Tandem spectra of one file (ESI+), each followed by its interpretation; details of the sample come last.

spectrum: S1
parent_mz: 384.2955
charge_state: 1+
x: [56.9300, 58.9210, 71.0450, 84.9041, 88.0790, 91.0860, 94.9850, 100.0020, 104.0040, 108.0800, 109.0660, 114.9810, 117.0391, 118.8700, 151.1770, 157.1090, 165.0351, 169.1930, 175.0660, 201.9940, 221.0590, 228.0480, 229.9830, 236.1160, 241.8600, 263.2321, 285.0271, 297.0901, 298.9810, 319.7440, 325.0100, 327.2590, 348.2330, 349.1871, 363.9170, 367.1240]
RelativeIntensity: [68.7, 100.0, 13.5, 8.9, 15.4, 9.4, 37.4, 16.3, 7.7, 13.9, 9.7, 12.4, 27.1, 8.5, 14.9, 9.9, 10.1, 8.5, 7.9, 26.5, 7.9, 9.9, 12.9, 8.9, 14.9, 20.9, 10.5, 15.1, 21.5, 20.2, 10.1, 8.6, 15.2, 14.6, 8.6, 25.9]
Unknown. Retention 3586 s.

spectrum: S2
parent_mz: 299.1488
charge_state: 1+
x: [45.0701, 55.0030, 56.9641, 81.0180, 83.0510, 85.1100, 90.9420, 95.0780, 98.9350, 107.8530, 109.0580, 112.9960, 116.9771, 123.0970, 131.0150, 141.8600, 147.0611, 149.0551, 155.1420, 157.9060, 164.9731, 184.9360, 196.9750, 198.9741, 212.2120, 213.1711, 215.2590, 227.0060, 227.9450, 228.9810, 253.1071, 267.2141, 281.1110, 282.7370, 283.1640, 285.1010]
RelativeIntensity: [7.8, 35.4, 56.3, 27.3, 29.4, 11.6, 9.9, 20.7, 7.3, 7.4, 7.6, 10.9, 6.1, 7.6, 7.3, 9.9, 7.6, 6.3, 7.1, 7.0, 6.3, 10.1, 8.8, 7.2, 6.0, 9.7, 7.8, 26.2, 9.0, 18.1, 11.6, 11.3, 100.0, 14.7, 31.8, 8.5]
Precursor loses C2H6O to 253.1071. Retention 3586 s.

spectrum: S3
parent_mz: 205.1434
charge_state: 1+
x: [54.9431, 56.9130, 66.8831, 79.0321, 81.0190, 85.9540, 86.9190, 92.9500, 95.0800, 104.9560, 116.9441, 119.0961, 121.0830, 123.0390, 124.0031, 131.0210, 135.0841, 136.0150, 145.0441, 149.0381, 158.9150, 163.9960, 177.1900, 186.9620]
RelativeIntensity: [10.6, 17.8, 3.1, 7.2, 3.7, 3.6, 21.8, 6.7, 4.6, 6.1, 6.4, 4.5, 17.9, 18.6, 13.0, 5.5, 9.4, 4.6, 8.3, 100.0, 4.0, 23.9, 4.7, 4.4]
Ion formula probably C10H21O4+. Some main peaks are unassigned, so the spectrum may be mixed. Retention 3586 s.

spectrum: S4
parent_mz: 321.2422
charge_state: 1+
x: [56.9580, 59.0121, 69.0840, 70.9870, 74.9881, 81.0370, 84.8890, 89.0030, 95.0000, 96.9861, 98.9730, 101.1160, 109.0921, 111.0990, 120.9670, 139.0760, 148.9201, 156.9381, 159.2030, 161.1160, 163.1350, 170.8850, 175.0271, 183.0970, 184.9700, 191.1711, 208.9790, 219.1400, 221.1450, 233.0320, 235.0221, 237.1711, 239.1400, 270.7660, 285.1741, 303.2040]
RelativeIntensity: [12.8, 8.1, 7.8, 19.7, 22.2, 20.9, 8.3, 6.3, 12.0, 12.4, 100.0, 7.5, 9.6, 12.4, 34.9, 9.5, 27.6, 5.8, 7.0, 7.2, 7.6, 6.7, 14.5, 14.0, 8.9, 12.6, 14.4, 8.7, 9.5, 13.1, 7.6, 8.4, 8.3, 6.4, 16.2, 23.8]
Main product ions: 161.1160 C8H17O3+, 59.0121 C2H3O2+. Ion formula probably C20H33O3+. Some main peaks are unassigned, so the spectrum may be mixed. Retention 3587 s.

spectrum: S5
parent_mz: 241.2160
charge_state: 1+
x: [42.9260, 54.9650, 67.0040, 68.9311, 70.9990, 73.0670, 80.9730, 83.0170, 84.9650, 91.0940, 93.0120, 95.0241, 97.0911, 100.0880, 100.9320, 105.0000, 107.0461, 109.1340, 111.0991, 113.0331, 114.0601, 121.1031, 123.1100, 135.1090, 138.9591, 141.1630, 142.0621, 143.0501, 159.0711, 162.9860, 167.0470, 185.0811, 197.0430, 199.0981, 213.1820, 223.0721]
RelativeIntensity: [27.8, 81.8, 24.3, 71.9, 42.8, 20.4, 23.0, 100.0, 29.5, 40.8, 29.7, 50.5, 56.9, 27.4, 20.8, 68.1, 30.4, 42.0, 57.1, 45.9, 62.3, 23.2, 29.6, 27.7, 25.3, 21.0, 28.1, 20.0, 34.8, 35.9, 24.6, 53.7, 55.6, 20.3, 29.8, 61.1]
Ion formula probably C15H29O2+. A better scan would help confirm this. Some main peaks are unassigned, so the spectrum may be mixed. Retention 3587 s.

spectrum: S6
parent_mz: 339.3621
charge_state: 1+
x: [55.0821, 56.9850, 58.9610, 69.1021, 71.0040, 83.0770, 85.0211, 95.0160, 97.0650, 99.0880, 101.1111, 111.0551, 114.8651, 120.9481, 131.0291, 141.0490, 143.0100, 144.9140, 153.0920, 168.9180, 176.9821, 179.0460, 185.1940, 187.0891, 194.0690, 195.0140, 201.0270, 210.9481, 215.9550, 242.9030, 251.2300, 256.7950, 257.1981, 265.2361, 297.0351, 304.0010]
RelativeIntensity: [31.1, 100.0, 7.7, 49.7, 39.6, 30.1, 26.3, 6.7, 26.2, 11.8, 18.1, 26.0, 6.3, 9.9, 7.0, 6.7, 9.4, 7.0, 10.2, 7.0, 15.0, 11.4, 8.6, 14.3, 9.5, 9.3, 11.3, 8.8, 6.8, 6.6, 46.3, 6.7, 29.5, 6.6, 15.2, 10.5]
Not annotated. Retention 3587 s.

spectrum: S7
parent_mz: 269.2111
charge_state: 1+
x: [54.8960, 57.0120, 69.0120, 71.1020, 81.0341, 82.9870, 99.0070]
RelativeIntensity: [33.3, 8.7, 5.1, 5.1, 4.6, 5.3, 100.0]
Main product ions: 99.0070 C4H3O3+, 81.0341 C5H5O+. Ion formula probably C16H29O3+. Retention 3588 s.

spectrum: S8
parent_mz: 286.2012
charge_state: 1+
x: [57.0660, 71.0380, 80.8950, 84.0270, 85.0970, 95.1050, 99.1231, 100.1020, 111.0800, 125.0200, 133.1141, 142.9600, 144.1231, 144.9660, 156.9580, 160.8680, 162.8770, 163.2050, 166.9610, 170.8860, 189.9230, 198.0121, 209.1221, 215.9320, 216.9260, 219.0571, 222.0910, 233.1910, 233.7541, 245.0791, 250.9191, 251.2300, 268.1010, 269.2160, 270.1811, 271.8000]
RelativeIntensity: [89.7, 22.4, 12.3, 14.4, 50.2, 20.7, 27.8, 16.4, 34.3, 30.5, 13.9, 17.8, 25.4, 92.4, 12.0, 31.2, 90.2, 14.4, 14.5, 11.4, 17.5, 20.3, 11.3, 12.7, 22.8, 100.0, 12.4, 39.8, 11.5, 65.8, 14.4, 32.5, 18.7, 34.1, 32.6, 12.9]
Ion formula probably C15H28NO4+. Some main peaks are unassigned, so the spectrum may be mixed. Retention 3588 s.

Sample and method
Sample origin: Homo sapiens
Instrument: Orbitrap Eclipse
Study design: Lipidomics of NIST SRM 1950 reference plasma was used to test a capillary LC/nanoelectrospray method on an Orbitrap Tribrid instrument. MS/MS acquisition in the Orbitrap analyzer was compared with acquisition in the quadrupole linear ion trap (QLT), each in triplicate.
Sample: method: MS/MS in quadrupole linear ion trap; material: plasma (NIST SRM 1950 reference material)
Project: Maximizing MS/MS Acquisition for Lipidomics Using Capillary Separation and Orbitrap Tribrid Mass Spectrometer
